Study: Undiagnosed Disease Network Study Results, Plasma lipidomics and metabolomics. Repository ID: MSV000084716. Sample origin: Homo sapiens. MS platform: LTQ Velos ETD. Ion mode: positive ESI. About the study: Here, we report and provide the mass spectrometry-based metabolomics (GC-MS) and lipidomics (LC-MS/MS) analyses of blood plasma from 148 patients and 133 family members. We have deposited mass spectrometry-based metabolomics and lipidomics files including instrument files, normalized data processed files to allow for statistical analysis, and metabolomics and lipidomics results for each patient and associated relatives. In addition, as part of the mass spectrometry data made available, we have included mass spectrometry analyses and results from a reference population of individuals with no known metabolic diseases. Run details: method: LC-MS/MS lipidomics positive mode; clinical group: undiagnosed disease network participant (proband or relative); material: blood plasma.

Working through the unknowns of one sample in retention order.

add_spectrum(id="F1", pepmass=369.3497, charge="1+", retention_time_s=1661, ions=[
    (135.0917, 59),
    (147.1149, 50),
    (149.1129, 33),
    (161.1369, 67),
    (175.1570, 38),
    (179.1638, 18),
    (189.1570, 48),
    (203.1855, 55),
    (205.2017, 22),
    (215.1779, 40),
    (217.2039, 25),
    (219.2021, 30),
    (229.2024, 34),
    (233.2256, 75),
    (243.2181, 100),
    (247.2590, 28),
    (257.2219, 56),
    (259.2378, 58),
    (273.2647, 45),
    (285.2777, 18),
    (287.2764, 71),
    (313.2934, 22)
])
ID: Tentative composition C27H45+. This scan alone may not settle the call. Some main peaks are unassigned, so the spectrum may be mixed.

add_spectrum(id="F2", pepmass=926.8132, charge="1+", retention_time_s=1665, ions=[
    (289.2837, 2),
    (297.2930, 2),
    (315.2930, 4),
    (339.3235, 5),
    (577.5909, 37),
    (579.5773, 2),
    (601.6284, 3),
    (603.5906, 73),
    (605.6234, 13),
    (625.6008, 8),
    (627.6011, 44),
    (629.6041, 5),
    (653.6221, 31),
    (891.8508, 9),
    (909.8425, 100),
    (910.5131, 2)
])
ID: Tentative composition C59H108NO6+.

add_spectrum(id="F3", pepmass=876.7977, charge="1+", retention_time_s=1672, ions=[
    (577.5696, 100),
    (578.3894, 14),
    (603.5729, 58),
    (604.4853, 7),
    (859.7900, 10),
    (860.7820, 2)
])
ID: Ion formula C55H106NO6+; adduct and structure open. This scan alone may not settle the call.

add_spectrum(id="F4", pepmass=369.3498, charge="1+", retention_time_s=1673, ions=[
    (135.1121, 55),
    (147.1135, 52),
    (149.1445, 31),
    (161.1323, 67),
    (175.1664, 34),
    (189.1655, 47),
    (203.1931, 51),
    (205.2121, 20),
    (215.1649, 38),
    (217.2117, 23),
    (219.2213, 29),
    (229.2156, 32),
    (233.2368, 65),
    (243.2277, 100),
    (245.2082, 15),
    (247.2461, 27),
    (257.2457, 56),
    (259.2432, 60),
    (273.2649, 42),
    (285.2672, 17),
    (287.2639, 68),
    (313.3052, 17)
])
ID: Tentative composition C27H45+. This scan alone may not settle the call. Some main peaks are unassigned, so the spectrum may be mixed.

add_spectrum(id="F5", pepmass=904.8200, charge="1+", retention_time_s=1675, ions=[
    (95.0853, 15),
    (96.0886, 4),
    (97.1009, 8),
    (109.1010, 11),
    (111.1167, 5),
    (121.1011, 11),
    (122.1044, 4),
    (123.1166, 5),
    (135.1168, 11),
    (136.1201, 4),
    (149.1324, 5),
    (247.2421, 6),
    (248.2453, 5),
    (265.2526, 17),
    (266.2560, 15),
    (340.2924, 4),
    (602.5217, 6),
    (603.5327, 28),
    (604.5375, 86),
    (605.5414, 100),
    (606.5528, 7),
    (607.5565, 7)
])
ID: Ion formula C57H108NO6+; adduct and structure open. What was isolated is the M+2 isotope of that ion.

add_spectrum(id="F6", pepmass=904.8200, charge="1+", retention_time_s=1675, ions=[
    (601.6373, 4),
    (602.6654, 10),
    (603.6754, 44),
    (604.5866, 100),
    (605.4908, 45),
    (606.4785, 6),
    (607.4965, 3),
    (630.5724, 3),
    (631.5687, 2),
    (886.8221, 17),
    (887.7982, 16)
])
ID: Tentative composition C57H108NO6+. What was isolated is the M+2 isotope of that ion.

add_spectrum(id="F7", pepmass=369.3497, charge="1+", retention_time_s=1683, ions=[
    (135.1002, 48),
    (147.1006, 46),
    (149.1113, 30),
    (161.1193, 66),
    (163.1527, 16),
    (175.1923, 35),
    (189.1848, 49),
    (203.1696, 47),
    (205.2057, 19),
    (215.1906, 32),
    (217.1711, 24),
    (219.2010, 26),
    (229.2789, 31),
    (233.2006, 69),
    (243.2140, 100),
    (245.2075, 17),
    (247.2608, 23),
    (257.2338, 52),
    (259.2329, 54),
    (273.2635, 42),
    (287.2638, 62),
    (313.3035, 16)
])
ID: Tentative composition C27H45+. This scan alone may not settle the call. Some main peaks are unassigned, so the spectrum may be mixed.

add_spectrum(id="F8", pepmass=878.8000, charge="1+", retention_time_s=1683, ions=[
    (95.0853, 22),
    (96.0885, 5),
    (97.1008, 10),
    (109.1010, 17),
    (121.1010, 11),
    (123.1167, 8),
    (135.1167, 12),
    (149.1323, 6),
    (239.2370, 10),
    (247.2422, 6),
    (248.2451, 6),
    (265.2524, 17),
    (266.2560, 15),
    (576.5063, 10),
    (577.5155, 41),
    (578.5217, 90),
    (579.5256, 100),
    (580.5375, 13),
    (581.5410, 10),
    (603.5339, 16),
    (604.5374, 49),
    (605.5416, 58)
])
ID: Tentative composition C55H106NO6+. What was isolated is the M+2 isotope of that ion.

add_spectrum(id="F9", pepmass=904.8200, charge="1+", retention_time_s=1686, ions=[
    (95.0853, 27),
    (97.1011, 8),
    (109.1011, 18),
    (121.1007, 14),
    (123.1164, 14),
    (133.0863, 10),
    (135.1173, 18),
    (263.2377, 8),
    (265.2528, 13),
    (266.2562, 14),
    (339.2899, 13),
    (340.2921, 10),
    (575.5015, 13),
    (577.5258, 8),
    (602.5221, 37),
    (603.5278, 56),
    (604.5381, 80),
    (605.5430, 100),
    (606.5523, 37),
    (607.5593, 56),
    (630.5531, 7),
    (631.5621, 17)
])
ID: Ion formula C57H108NO6+; adduct and structure open. What was isolated is the M+2 isotope of that ion.

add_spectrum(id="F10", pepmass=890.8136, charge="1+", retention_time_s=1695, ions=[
    (577.5690, 42),
    (589.5793, 11),
    (591.5568, 100),
    (592.1799, 2),
    (593.5721, 8),
    (603.5683, 42, "C40H75O3+"),
    (605.5681, 7),
    (617.5644, 39),
    (873.8548, 11)
])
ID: Tentative composition C56H108NO6+. Confidence 0.63.

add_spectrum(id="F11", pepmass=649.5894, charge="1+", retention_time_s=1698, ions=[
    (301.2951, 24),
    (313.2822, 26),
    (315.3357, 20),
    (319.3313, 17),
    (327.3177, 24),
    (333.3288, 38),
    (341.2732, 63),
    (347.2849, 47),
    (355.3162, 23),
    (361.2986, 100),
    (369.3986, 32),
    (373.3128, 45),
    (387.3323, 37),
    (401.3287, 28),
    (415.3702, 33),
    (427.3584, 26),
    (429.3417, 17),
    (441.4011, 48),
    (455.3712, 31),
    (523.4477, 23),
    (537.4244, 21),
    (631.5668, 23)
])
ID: Tentative composition C45H77O2+. This scan alone may not settle the call. Some main peaks are unassigned, so the spectrum may be mixed.

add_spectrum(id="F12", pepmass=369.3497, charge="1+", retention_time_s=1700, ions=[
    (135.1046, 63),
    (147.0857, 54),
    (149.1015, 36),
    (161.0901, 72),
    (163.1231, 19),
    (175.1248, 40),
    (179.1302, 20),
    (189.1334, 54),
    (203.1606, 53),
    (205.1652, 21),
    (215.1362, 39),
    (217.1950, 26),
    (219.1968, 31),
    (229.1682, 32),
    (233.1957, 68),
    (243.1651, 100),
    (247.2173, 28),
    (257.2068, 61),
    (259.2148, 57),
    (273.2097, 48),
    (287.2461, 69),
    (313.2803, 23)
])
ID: Ion formula C27H45+; adduct and structure open. This scan alone may not settle the call. Some main peaks are unassigned, so the spectrum may be mixed.

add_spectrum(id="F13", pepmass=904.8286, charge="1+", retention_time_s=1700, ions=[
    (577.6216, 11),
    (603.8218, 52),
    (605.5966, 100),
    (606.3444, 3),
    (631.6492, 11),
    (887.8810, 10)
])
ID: Ion formula C57H110NO6+; adduct and structure open. This scan alone may not settle the call.

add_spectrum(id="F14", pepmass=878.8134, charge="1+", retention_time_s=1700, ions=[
    (551.5427, 3),
    (577.6616, 92, "C41H85+"),
    (578.8007, 11),
    (579.5208, 84),
    (580.4484, 5),
    (605.5568, 100),
    (606.3929, 8),
    (861.7602, 7)
])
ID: Ion formula C55H108NO6+; adduct and structure open. Likely class: Glycerolipids. This scan alone may not settle the call. Confidence 0.94.

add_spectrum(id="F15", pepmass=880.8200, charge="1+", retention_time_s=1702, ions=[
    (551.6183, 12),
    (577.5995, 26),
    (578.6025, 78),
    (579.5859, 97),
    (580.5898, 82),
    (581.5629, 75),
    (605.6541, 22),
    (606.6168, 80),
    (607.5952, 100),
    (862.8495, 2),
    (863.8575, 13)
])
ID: Ion formula C55H108NO6+; adduct and structure open. What was isolated is the M+2 isotope of that ion.

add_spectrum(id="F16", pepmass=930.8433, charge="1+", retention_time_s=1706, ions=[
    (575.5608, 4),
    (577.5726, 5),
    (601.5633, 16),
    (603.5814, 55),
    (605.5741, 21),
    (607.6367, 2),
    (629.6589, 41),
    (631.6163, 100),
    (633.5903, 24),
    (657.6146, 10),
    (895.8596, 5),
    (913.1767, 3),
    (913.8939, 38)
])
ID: Tentative composition C59H112NO6+.

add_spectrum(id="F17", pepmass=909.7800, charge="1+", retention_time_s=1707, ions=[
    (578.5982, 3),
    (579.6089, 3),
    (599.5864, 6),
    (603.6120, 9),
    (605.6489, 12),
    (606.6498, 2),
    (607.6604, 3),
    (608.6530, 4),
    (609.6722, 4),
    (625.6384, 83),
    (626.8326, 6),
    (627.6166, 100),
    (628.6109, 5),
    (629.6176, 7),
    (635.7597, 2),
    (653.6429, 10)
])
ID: Ion formula C57H106NaO6+; adduct and structure open. This scan alone may not settle the call.

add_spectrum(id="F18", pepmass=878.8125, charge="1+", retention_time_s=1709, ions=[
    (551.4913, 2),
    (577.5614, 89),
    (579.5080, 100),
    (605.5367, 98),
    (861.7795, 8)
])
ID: Tentative composition C55H108NO6+.

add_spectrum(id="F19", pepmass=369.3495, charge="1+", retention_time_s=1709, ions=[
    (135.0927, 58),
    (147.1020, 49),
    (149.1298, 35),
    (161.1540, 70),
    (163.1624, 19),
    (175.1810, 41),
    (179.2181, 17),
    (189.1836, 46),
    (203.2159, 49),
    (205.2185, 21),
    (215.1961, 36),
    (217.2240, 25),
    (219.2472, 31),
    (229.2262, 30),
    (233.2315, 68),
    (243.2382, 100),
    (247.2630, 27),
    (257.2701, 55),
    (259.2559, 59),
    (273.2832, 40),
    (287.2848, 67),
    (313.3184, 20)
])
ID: Tentative composition C27H45+. This scan alone may not settle the call. Some main peaks are unassigned, so the spectrum may be mixed.

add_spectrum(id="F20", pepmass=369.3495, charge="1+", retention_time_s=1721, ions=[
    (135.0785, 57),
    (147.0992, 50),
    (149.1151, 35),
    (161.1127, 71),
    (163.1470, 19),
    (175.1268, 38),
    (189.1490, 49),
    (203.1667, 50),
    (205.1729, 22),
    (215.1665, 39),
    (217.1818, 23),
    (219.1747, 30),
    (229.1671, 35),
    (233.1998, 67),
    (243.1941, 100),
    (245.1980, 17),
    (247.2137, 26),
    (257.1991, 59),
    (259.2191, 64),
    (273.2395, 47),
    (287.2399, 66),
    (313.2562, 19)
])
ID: Ion formula C27H45+; adduct and structure open. This scan alone may not settle the call. Some main peaks are unassigned, so the spectrum may be mixed.

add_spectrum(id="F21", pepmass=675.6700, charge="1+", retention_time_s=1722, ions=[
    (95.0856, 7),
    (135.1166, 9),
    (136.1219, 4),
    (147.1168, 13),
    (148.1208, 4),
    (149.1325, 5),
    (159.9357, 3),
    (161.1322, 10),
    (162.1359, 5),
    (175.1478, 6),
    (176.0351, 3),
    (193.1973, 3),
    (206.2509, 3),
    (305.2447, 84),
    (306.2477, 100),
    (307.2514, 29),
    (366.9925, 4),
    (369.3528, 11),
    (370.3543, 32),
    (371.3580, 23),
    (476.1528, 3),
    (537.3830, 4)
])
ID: Small ions: 161.1322 C12H17+, 147.1168 C11H15+, 135.1166 C10H15+, 95.0856 C7H11+.

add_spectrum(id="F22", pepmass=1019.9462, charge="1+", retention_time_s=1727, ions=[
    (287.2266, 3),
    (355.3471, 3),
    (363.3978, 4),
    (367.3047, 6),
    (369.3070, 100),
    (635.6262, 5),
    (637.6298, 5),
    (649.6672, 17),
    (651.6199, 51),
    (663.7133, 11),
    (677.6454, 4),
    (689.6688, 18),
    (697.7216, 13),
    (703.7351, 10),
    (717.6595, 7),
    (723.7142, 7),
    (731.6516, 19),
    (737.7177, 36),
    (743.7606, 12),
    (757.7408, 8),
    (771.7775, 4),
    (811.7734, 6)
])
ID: Tentative composition C72H123O2+. This scan alone may not settle the call. Some main peaks are unassigned, so the spectrum may be mixed.
